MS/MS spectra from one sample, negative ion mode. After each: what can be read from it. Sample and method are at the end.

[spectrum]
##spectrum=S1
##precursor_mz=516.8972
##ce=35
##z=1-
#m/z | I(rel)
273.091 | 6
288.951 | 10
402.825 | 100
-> Likely inorganic or metal-containing ion. Estimated probability 0.65. Eluted at 561 s.

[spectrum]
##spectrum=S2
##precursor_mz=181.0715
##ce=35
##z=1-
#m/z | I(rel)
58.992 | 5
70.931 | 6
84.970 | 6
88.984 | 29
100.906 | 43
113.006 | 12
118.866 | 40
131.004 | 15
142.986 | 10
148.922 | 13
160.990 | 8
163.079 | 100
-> Best ion formula, uncertain: C6H13O6-. This scan alone may not settle the call. Some main peaks are unassigned, so the spectrum may be mixed. Eluted at 542 s.

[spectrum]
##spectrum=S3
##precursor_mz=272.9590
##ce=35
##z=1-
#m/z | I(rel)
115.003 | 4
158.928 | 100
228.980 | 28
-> Likely inorganic or metal-containing ion. Estimated probability 0.65. Eluted at 557 s.

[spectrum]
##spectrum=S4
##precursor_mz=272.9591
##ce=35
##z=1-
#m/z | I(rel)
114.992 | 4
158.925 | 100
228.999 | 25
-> Likely inorganic or metal-containing ion. Estimated probability 0.65. Eluted at 560 s.

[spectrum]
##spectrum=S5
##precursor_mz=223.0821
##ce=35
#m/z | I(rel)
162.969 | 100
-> Best ion formula, uncertain: C8H15O7-. This scan alone may not settle the call. Some main peaks are unassigned, so the spectrum may be mixed. The spectrum may be mixed. Eluted at 539 s.

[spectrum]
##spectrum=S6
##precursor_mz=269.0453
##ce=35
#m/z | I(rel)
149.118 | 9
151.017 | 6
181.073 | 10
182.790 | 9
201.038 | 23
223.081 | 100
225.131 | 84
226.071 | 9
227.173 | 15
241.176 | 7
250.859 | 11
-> Best ion formula, uncertain: C15H9O5-. This scan alone may not settle the call. Some main peaks are unassigned, so the spectrum may be mixed. Eluted at 545 s.

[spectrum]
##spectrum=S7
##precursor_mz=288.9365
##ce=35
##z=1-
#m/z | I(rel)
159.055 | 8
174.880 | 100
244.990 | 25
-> Likely inorganic or metal-containing ion. This scan alone may not settle the call. Estimated probability 0.78. Eluted at 557 s.

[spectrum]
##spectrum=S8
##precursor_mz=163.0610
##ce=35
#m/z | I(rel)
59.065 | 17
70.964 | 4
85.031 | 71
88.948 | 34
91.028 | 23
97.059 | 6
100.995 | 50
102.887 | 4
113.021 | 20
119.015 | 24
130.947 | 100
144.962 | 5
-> Best ion formula, uncertain: C6H11O5-. Some main peaks are unassigned, so the spectrum may be mixed. Eluted at 546 s.

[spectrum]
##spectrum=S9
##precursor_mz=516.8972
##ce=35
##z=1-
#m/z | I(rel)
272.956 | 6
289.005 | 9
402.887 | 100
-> Likely inorganic or metal-containing ion. This scan alone may not settle the call. Estimated probability 0.78. Eluted at 558 s.

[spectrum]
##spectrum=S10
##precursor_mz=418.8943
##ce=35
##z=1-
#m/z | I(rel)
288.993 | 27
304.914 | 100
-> Likely inorganic or metal-containing ion. Estimated probability 0.65. Eluted at 557 s.

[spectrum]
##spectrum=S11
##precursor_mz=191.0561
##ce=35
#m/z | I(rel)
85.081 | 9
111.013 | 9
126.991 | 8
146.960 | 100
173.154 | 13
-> Best ion formula, uncertain: C7H11O6-. Some main peaks are unassigned, so the spectrum may be mixed. The spectrum may be mixed. Eluted at 546 s.

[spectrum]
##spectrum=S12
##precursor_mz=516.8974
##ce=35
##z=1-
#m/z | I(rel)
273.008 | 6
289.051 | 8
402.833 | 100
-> Likely inorganic or metal-containing ion. Estimated probability 0.65. Eluted at 560 s.

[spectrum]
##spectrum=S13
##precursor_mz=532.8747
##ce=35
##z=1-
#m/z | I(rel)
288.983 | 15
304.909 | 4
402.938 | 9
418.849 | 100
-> Likely inorganic or metal-containing ion. Estimated probability 0.65. Eluted at 562 s.

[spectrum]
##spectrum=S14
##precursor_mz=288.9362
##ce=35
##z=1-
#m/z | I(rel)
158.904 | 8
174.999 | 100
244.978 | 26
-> Likely inorganic or metal-containing ion. This scan alone may not settle the call. Estimated probability 0.78. Eluted at 553 s.

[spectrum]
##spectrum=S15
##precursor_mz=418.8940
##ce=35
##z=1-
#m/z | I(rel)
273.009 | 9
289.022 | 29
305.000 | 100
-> Likely inorganic or metal-containing ion. This scan alone may not settle the call. Estimated probability 0.78. Eluted at 555 s.

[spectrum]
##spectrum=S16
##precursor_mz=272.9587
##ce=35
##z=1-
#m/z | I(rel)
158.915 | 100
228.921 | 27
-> Likely inorganic or metal-containing ion. Estimated probability 0.65. Eluted at 554 s.

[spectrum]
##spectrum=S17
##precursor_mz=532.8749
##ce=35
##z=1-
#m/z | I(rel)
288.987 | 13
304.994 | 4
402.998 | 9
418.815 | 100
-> Likely inorganic or metal-containing ion. This scan alone may not settle the call. Estimated probability 0.78. Eluted at 560 s.

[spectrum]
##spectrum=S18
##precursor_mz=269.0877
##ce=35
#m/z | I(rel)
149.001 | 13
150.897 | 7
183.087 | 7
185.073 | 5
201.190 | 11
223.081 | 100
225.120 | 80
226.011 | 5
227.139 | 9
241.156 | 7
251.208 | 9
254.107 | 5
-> Best ion formula, uncertain: C9H17O9-. Another ion of the same compound would help confirm this. The spectrum may be mixed. Eluted at 548 s.

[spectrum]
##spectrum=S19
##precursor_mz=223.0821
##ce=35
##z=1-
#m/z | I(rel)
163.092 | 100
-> Best ion formula, uncertain: C8H15O7-. This scan alone may not settle the call. Some main peaks are unassigned, so the spectrum may be mixed. Eluted at 545 s.

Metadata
Listed for the study as a whole: Petroselinum crispum, blank sample
Instrument: LTQ-FT (Thermo Fisher Scientific)
Sample metadata: treatment: greenhouse grown, 34S labeled; organism: Petroselinum crispum; tissue: shoot; cultivar: Paramount
Study: LC-MS analysis of parsley
Repository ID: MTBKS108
